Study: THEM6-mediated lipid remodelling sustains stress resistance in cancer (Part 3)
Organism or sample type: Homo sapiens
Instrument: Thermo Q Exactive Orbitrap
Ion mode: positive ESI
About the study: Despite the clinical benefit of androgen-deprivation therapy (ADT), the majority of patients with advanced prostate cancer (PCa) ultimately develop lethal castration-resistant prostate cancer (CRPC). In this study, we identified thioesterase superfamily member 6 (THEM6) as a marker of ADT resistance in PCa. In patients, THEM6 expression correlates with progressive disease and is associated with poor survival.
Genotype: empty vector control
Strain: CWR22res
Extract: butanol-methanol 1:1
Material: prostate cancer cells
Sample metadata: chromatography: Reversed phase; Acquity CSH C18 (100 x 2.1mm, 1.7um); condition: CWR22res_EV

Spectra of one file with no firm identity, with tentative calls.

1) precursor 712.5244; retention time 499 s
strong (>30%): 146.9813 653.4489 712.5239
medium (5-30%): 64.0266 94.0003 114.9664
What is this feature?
C38H76NNaO7P+; most likely C38H76NO7P as [M+Na]+. No structure assigned. Estimated probability 0.81.
Assigned peaks: 712.5239 precursor | 653.4489 C35H67NaO7P+ (loss of C3H9N) | 146.9813 C2H5NaO4P+

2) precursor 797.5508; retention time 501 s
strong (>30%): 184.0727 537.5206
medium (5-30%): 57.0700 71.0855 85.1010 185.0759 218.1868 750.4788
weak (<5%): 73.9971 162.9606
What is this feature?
No confident formula. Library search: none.

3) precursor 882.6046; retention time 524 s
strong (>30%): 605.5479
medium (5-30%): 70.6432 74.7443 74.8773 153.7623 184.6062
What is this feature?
C45H89NO13P+; most likely C45H85O13P as [M+NH4]+. No structure assigned. Likely class: Glycerophospholipids. This scan alone may not settle the call. Estimated probability 0.91.
Assigned peaks: 605.5479 C39H73O4+
